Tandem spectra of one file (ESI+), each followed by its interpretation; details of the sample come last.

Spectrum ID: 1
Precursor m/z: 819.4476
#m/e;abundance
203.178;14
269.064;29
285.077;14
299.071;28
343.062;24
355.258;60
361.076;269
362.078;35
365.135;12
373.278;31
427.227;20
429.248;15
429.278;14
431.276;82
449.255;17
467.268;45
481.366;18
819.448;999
Tentatively Soyasaponin III, CC1(C)CC(O)C2(C)CCC3(C)C(=CCC4C5(C)CCC(OC6OC(C(=O)O)C(O)C(O)C6OC6OC(CO)C(O)C(O)C6O)C(C)(CO)C5CCC43C)C2C1 or a related isomer (C42H68O14, [M+Na]+). It comes off at 344 s.
Assigned peaks: 819.448: C42H68NaO14+ precursor | 467.268: C25H39O8+ | 373.278: C24H37O3+ | 285.077: C16H13O5+
Structure candidates for C42H68O14 [M+Na]+, most likely first: Soyasaponin III, CC1(C)CC(O)C2(C)CCC3(C)C(=CCC4C5(C)CCC(OC6OC(C(=O)O)C(O)C(O)C6OC6OC(CO)C(O)C(O)C6O)C(C)(CO)C5CCC43C)C2C1, p=52% | CC1(C)CC2C3=CCC4C5(C)CCC(OC6OC(C(=O)O)C(O)C(O)C6OC6OC(CO)C(O)C(O)C6O)C(C)(CO)C5CCC4(C)C3(C)CCC2(C)CC1O, p=6% | CC1(C)CCC2(C(=O)O)CCC3(C)C(CCC4C5(C)CCCC(C)(OC6OC(C(=O)O)C(O)C(O)C6OC6OC(CO)C(O)C(O)C6O)C5CCC43C)C2(C)C1, p=5% | CC1(C)CCC2(CO)C(O)CC3(C)C(=CCC4C5(C)CCC(OC6OC(C(=O)O)C(O)C(O)C6OC6OC(CO)C(O)C(O)C6O)C(C)(C)C5CCC43C)C2C1, p=3% | other, p=34%

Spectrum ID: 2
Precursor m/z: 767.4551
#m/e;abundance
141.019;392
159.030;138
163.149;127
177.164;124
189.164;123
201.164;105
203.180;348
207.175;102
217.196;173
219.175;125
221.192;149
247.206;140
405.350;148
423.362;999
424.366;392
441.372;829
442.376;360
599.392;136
Likely Soyasaponin IV, CC1(C)CC(O)C2(C)CCC3(C)C(=CCC4C5(C)CCC(OC6OC(C(=O)O)C(O)C(O)C6OC6OCC(O)C(O)C6O)C(C)(CO)C5CCC43C)C2C1 or a close isomer (C41H66O13, [M+H]+). It comes off at 344 s.
Assigned peaks: 599.392: C36H55O7+ | 441.372: C30H49O2+ | 423.362: C30H47O+ | 405.350: C30H45+ | 247.206: C17H27O+ | 221.192: C15H25O+ | 219.175: C15H23O+ | 217.196: C16H25+ | 207.175: C14H23O+ | 203.180: C15H23+ | 201.164: C15H21+ | 189.164: C14H21+ | 177.164: C13H21+ | 163.149: C12H19+ | 159.030: C6H7O5+ | 141.019: C6H5O4+
Structure candidates for C41H66O13 [M+H]+, most likely first: Soyasaponin IV, CC1(C)CC(O)C2(C)CCC3(C)C(=CCC4C5(C)CCC(OC6OC(C(=O)O)C(O)C(O)C6OC6OCC(O)C(O)C6O)C(C)(CO)C5CCC43C)C2C1, p=31% | CC1(C)CC(O)C2(C)CCC3(C)C(=CCC4C5(C)CCC(OC6OC(C(=O)O)C(O)C(O)C6OC6OC(CO)C(O)C6O)C(C)(CO)C5CCC43C)C2C1, p=5% | other, p=64%

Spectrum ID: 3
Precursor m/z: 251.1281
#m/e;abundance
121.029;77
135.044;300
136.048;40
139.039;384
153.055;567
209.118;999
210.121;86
Ion C14H19O4+, likely [M+H]+ of C14H18O4; structure open. It comes off at 347 s.
Assigned peaks: 209.118: C12H17O3+ | 153.055: C8H9O3+ | 139.039: C7H7O3+ | 135.044: C8H7O2+ | 121.029: C7H5O2+

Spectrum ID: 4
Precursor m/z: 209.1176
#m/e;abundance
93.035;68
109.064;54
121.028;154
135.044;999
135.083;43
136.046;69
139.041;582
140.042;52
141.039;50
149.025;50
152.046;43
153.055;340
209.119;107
Ion C12H17O3+, likely [M+H]+ of C12H16O3; structure open. It comes off at 347 s.
Assigned peaks: 209.119: C12H17O3+ precursor | 153.055: C8H9O3+ | 139.041: C7H7O3+ | 135.044: C8H7O2+ | 121.028: C7H5O2+ | 109.064: C7H9O+

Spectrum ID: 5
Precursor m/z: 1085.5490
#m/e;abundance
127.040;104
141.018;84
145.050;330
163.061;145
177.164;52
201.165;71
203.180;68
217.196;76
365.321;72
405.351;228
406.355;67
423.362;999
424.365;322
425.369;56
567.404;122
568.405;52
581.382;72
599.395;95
Likely CC1=C(O)C(=O)CC(OC2CC(C)(C)CC3C4=CCC5C6(C)CCC(OC7OC(C(=O)O)C(O)C(O)C7OC7OC(CO)C(O)C(O)C7OC7OC(CO)C(O)C(O)C7O)C(C)(CO)C6CCC5(C)C4(C)CCC23C)O1 or a close isomer (C54H84O22, [M+H]+). Likely class: Prenol lipids. It comes off at 349 s.
Assigned peaks: 599.395: C36H55O7+ | 423.362: C30H47O+ | 405.351: C30H45+ | 365.321: C27H41+ | 217.196: C16H25+ | 203.180: C15H23+ | 201.165: C15H21+ | 177.164: C13H21+ | 163.061: C6H11O5+ | 145.050: C6H9O4+ | 141.018: C6H5O4+ | 127.040: C6H7O3+
Structure candidates for C54H84O22 [M+H]+, most likely first: CC1=C(O)C(=O)CC(OC2CC(C)(C)CC3C4=CCC5C6(C)CCC(OC7OC(C(=O)O)C(O)C(O)C7OC7OC(CO)C(O)C(O)C7OC7OC(CO)C(O)C(O)C7O)C(C)(CO)C6CCC5(C)C4(C)CCC23C)O1, p=70% | CC1=C(O)C(=O)CC(OC23CCC(C)(C)CC2C2=CCC4C5(C)CCC(OC6OC(C(=O)O)C(O)C(O)C6OC6OC(CO)C(O)C(O)C6OC6OC(CO)C(O)C(O)C6O)C(C)(CO)C5CCC4(C)C2(C)CC3C)O1, p=7% | other, p=23%

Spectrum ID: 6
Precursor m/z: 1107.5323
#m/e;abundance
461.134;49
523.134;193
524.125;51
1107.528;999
Ion formula C54H84NaO22+; adduct and structure open. This ion alone may not settle the call. It comes off at 350 s.

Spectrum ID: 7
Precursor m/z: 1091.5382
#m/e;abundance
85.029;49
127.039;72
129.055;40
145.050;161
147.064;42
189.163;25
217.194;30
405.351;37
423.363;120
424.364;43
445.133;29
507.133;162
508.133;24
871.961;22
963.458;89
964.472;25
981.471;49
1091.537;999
Likely Soyasaponin bg, CC1=C(O)C(=O)CC(OC2CC(C)(C)CC3C4=CCC5C6(C)CCC(OC7OC(C(=O)O)C(O)C(O)C7OC7OC(CO)C(O)C(O)C7OC7OC(C)C(O)C(O)C7O)C(C)(CO)C6CCC5(C)C4(C)CCC23C)O1 or a close isomer (C54H84O21, [M+Na]+). This scan alone may not settle the call. It comes off at 351 s.
Assigned peaks: 1091.537: C54H84NaO21+ precursor | 147.064: C6H11O4+ | 145.050: C6H9O4+ | 129.055: C6H9O3+ | 127.039: C6H7O3+ | 85.029: C4H5O2+
Structure candidates for C54H84O21 [M+Na]+, most likely first: Soyasaponin bg, CC1=C(O)C(=O)CC(OC2CC(C)(C)CC3C4=CCC5C6(C)CCC(OC7OC(C(=O)O)C(O)C(O)C7OC7OC(CO)C(O)C(O)C7OC7OC(C)C(O)C(O)C7O)C(C)(CO)C6CCC5(C)C4(C)CCC23C)O1, p=74% | other, p=26%

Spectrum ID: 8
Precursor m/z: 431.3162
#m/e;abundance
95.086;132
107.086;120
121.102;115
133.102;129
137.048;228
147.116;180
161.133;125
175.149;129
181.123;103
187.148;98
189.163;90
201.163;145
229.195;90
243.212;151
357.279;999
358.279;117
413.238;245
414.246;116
Best ion formula, uncertain: C27H43O4+. Likely class: Steroids and steroid derivatives. It comes off at 352 s.
Assigned peaks: 357.279: C24H37O2+ | 243.212: C18H27+ | 229.195: C17H25+ | 201.163: C15H21+ | 189.163: C14H21+ | 187.148: C14H19+ | 181.123: C11H17O2+ | 175.149: C13H19+ | 161.133: C12H17+ | 133.102: C10H13+ | 121.102: C9H13+ | 107.086: C8H11+ | 95.086: C7H11+

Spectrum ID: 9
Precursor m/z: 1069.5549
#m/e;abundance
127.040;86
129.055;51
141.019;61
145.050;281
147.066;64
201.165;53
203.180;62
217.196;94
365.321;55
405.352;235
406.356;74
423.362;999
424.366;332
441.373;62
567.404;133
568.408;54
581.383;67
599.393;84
Likely Soyasaponin bg, CC1=C(O)C(=O)CC(OC2CC(C)(C)CC3C4=CCC5C6(C)CCC(OC7OC(C(=O)O)C(O)C(O)C7OC7OC(CO)C(O)C(O)C7OC7OC(C)C(O)C(O)C7O)C(C)(CO)C6CCC5(C)C4(C)CCC23C)O1 or a close isomer (C54H84O21, [M+H]+). It comes off at 353 s.
Assigned peaks: 599.393: C36H55O7+ | 441.373: C30H49O2+ | 423.362: C30H47O+ | 405.352: C30H45+ | 365.321: C27H41+ | 217.196: C16H25+ | 203.180: C15H23+ | 201.165: C15H21+ | 147.066: C6H11O4+ | 145.050: C6H9O4+ | 141.019: C6H5O4+ | 129.055: C6H9O3+ | 127.040: C6H7O3+
Structure candidates for C54H84O21 [M+H]+, most likely first: Soyasaponin bg, CC1=C(O)C(=O)CC(OC2CC(C)(C)CC3C4=CCC5C6(C)CCC(OC7OC(C(=O)O)C(O)C(O)C7OC7OC(CO)C(O)C(O)C7OC7OC(C)C(O)C(O)C7O)C(C)(CO)C6CCC5(C)C4(C)CCC23C)O1, p=72% | other, p=28%

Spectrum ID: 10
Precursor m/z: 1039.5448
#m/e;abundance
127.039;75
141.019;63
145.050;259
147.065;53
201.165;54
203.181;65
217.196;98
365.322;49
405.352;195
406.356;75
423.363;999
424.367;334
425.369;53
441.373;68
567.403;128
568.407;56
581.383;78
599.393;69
Likely 3-Rha(1-2)Ara(1-2)GluA-22-DDMP Soyasaponenol B (NMR), CC1=C(O)C(=O)CC(OC2CC(C)(C)CC3C4=CCC5C6(C)CCC(OC7OC(C(=O)O)C(O)C(O)C7OC7OCC(O)C(O)C7OC7OC(C)C(O)C(O)C7O)C(C)(CO)C6CCC5(C)C4(C)CCC23C)O1 or a close isomer (C53H82O20, [M+H]+). Likely class: Organooxygen compounds. It comes off at 357 s.
Assigned peaks: 599.393: C36H55O7+ | 581.383: C36H53O6+ | 441.373: C30H49O2+ | 423.363: C30H47O+ | 405.352: C30H45+ | 365.322: C27H41+ | 217.196: C16H25+ | 203.181: C15H23+ | 201.165: C15H21+ | 147.065: C6H11O4+ | 145.050: C6H9O4+ | 141.019: C6H5O4+ | 127.039: C6H7O3+
Structure candidates for C53H82O20 [M+H]+, most likely first: 3-Rha(1-2)Ara(1-2)GluA-22-DDMP Soyasaponenol B (NMR), CC1=C(O)C(=O)CC(OC2CC(C)(C)CC3C4=CCC5C6(C)CCC(OC7OC(C(=O)O)C(O)C(O)C7OC7OCC(O)C(O)C7OC7OC(C)C(O)C(O)C7O)C(C)(CO)C6CCC5(C)C4(C)CCC23C)O1, p=80% | other, p=20%

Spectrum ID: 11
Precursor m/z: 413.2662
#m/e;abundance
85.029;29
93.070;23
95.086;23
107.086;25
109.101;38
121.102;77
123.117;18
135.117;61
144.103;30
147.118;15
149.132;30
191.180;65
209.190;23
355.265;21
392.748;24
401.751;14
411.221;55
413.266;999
Tentatively 12-Ketolithocholic acid, CC(CCC(=O)O)C1CCC2C3CCC4CC(O)CCC4(C)C3CC(=O)C12C or a related isomer (C24H38O4, [M+Na]+). Likely class: Steroids and steroid derivatives. It comes off at 358 s.
Assigned peaks: 413.266: C24H38NaO4+ precursor | 209.190: C14H25O+ | 191.180: C14H23+ | 149.132: C11H17+ | 147.118: C11H15+ | 135.117: C10H15+ | 123.117: C9H15+ | 121.102: C9H13+ | 109.101: C8H13+ | 107.086: C8H11+ | 95.086: C7H11+ | 93.070: C7H9+ | 85.029: C4H5O2+
Structure candidates for C24H38O4 [M+Na]+, most likely first: 12-Ketolithocholic acid, CC(CCC(=O)O)C1CCC2C3CCC4CC(O)CCC4(C)C3CC(=O)C12C, p=46% | CC(CCC(=O)O)C1CCC2C3CC(=O)C4CC(O)CCC4(C)C3CCC12C, p=6% | 3a,7k-chenodeoxy-cholic-acid, CC(CCC(=O)O)C1CCC2C3C(=O)CC4CC(O)CCC4(C)C3CCC12C, p=5% | 7beta-Hydroxy-12-oxo-5beta-cholan-24-oic Acid, CC(CCC(=O)O)C1CCC2C3C(O)CC4CCCCC4(C)C3CC(=O)C12C, p=4% | 3beta-Hydroxy-11-oxo-5beta-cholan-24-oic Acid, CC(CCC(=O)O)C1CCC2C3CCC4CC(O)CCC4(C)C3C(=O)CC12C, p=4% | other, p=35%

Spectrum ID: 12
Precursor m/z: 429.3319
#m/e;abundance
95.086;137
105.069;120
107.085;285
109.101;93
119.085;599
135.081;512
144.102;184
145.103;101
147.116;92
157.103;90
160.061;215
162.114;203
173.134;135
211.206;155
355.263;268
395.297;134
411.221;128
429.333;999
Best ion formula, uncertain: C23H45N2O5+. This ion alone may not settle the call. It comes off at 366 s.
Assigned peaks: 429.333: C23H45N2O5+ precursor | 211.206: C14H27O+ | 173.134: C13H17+ | 162.114: C7H16NO3+ | 160.061: C6H10NO4+ | 147.116: C11H15+ | 144.102: C7H14NO2+ | 135.081: C9H11O+ | 119.085: C9H11+ | 109.101: C8H13+ | 107.085: C8H11+ | 105.069: C8H9+ | 95.086: C7H11+

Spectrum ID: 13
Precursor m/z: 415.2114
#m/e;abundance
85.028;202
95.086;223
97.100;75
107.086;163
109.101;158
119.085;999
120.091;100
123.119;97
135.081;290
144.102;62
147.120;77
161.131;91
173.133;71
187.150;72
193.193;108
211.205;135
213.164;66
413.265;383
Best ion formula, uncertain: C22H32NaO6+. It comes off at 368 s.
Assigned peaks: 213.164: C16H21+ | 211.205: C14H27O+ | 187.150: C14H19+ | 173.133: C13H17+ | 135.081: C9H11O+ | 123.119: C9H15+ | 119.085: C9H11+ | 109.101: C8H13+ | 107.086: C8H11+ | 95.086: C7H11+ | 85.028: C4H5O2+

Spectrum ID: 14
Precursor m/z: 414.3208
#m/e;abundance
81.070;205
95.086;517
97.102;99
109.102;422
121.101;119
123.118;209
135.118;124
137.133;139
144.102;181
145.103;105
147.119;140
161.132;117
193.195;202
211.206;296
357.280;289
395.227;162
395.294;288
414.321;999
Best ion formula, uncertain: C23H44NO5+. It comes off at 373 s.
Assigned peaks: 414.321: C23H44NO5+ precursor | 211.206: C14H27O+ | 193.195: C14H25+ | 161.132: C12H17+ | 147.119: C11H15+ | 144.102: C7H14NO2+ | 137.133: C10H17+ | 135.118: C10H15+ | 123.118: C9H15+ | 121.101: C9H13+ | 109.102: C8H13+ | 97.102: C7H13+ | 95.086: C7H11+ | 81.070: C6H9+

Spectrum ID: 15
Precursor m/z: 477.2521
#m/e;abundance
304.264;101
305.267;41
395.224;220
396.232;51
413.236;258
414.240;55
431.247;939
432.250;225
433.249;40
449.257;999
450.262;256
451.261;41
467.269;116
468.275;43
Neutral losses: CO to 449.257, CH2O2 to 431.247, CH2O2 + H2O to 413.236. Formula: undetermined. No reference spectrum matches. It comes off at 374 s.

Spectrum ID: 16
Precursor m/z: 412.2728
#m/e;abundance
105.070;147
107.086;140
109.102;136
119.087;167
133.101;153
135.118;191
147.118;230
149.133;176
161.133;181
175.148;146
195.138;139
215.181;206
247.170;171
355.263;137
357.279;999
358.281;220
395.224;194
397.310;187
Small ions: 161.133 C12H17+, 149.133 C11H17+, 147.118 C11H15+, 135.118 C10H15+, 133.101 C10H13+, 119.087 C9H11+, 109.102 C8H13+, 107.086 C8H11+. Formula: undetermined. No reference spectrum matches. It comes off at 380 s.

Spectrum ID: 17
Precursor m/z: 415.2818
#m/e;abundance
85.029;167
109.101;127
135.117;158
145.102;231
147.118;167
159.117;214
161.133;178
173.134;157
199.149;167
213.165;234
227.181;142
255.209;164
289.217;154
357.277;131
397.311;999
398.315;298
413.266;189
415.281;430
Ion formula C24H40NaO4+; adduct and structure open. Likely class: Steroids and steroid derivatives. It comes off at 382 s.
Assigned peaks: 415.281: C24H40NaO4+ precursor | 289.217: C19H29O2+ | 227.181: C17H23+ | 213.165: C16H21+ | 199.149: C15H19+ | 173.134: C13H17+ | 161.133: C12H17+ | 159.117: C12H15+ | 147.118: C11H15+ | 145.102: C11H13+ | 135.117: C10H15+ | 109.101: C8H13+ | 85.029: C4H5O2+

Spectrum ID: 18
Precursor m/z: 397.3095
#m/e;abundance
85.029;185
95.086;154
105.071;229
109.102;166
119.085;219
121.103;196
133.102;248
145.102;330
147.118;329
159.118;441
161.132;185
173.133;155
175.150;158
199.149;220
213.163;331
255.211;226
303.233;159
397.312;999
Ion C27H41O2+, likely [M+H-2H2O]+ of C27H44O4; structure open. Likely class: Steroids and steroid derivatives. It comes off at 383 s.
Assigned peaks: 397.312: C27H41O2+ precursor | 303.233: C20H31O2+ | 255.211: C19H27+ | 213.163: C16H21+ | 199.149: C15H19+ | 175.150: C13H19+ | 173.133: C13H17+ | 161.132: C12H17+ | 159.118: C12H15+ | 147.118: C11H15+ | 145.102: C11H13+ | 133.102: C10H13+ | 121.103: C9H13+ | 119.085: C9H11+ | 109.102: C8H13+ | 105.071: C8H9+ | 95.086: C7H11+ | 85.029: C4H5O2+

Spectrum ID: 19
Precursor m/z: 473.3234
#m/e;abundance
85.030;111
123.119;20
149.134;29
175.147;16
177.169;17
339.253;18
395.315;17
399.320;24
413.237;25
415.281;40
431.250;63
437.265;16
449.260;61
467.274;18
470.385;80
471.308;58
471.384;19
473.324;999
Ion formula C27H46NaO5+; adduct and structure open. This scan alone may not settle the call. It comes off at 385 s.

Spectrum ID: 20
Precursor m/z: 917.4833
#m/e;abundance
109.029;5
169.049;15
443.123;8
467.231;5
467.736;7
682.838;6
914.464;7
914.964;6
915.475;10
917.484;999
Best ion formula, uncertain: C47H74NaO16+. This scan alone may not settle the call. It comes off at 388 s.

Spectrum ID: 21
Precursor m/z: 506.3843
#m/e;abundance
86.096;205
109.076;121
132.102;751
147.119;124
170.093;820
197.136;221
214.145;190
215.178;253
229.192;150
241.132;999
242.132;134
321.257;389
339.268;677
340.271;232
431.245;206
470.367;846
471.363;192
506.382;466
Likely leucinodeoxycholic acid, CC(C)CC(NC(=O)CCC(C)C1CCC2C3CCC4CC(O)CCC4(C)C3CC(O)C12C)C(=O)O or a close isomer (C30H51NO5, [M+H]+). Likely class: Steroids and steroid derivatives. This scan alone may not settle the call. It comes off at 392 s.
Assigned peaks: 506.382: C30H52NO5+ precursor | 470.367: C30H48NO3+ | 215.178: C16H23+ | 214.145: C11H20NO3+ | 132.102: C6H14NO2+ | 86.096: C5H12N+
Structure candidates for C30H51NO5 [M+H]+, most likely first: leucinodeoxycholic acid, CC(C)CC(NC(=O)CCC(C)C1CCC2C3CCC4CC(O)CCC4(C)C3CC(O)C12C)C(=O)O, p=71% | Ile-DCA, CCC(C)C(NC(=O)CCC(C)C1CCC2C3CCC4CC(O)CCC4(C)C3CC(O)C12C)C(=O)O, p=3% | other, p=26%

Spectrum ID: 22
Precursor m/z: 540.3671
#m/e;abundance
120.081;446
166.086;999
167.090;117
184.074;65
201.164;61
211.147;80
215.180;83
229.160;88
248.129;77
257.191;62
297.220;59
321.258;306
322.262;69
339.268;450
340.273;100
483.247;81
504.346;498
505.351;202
Likely Phe-DCA, CC(CCC(=O)NC(Cc1ccccc1)C(=O)O)C1CCC2C3CCC4CC(O)CCC4(C)C3CC(O)C12C (C33H49NO5, [M+H]+). Likely class: Steroids and steroid derivatives. It comes off at 394 s.
Assigned peaks: 504.346: C33H46NO3+ | 339.268: C24H35O+ | 321.258: C24H33+ | 297.220: C21H29O+ | 257.191: C18H25O+ | 248.129: C14H18NO3+ (*C(C)CCC(=O)NC(Cc1ccccc1)C(=O)O) | 229.160: C16H21O+ | 215.180: C16H23+ | 211.147: C16H19+ | 201.164: C15H21+ | 166.086: C9H12NO2+ (*NC(Cc1ccccc1)C(=O)O) | 120.081: C8H10N+ phenylalanine immonium
Structure candidates for C33H49NO5 [M+H]+, most likely first: Phe-DCA, CC(CCC(=O)NC(Cc1ccccc1)C(=O)O)C1CCC2C3CCC4CC(O)CCC4(C)C3CC(O)C12C, p=73% | Phenylalanine conjugated chenodeoxycholic acid, CC(CCC(=O)NC(Cc1ccccc1)C(=O)O)C1CCC2C3C(O)CC4CC(O)CCC4(C)C3CCC12C, p=4% | other, p=23%

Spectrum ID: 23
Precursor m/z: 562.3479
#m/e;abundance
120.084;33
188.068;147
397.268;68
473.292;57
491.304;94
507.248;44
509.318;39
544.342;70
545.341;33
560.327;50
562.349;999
Likely Phe-DCA, CC(CCC(=O)NC(Cc1ccccc1)C(=O)O)C1CCC2C3CCC4CC(O)CCC4(C)C3CC(O)C12C or a close isomer (C33H49NO5, [M+Na]+). It comes off at 396 s.

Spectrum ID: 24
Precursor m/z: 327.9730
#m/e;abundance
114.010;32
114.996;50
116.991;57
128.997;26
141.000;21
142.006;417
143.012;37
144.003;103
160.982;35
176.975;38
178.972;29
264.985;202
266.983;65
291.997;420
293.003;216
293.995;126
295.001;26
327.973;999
Ion C9H6Cl2F6NO+, likely [M+H]+ of C9H5Cl2F6NO; structure open. It comes off at 401 s.
Assigned peaks: 327.973: C9H6Cl2F6NO+ precursor | 291.997: C9H5ClF6NO+ | 264.985: C8H4ClF6O+ | 142.006: C6H5ClNO+ | 114.996: C5H4ClO+ | 114.010: C5H5ClN+
Structure candidates for C9H5Cl2F6NO [M+H]+, most likely first: 2,5-dichloro-4-(1,1,2,3,3,3-hexafluoropropoxy)aniline, Nc1cc(Cl)c(OC(F)(F)C(F)C(F)(F)F)cc1Cl, p=48% | Nc1c(Cl)cc(OC(F)(F)C(F)C(F)(F)F)cc1Cl (in silico), p=3% | other, p=49%

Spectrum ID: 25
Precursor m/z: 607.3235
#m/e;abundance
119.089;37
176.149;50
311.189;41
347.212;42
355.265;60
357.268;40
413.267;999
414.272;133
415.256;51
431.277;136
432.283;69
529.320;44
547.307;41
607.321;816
Best ion formula, uncertain: C34H48NaO8+. It comes off at 411 s.
Assigned peaks: 607.321: C34H48NaO8+ precursor | 529.320: C31H45O7+ | 355.265: C24H35O2+

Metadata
Source: Acinonyx jubatus
Acquired on: maXis
Study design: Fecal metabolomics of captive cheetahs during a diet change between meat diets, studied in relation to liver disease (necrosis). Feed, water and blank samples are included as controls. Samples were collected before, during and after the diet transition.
Material: feces
Treatment: diet change to new meat diet
Health: unhealthy
Time: Pre-transition
Method: C18 positive ESI maXis
Data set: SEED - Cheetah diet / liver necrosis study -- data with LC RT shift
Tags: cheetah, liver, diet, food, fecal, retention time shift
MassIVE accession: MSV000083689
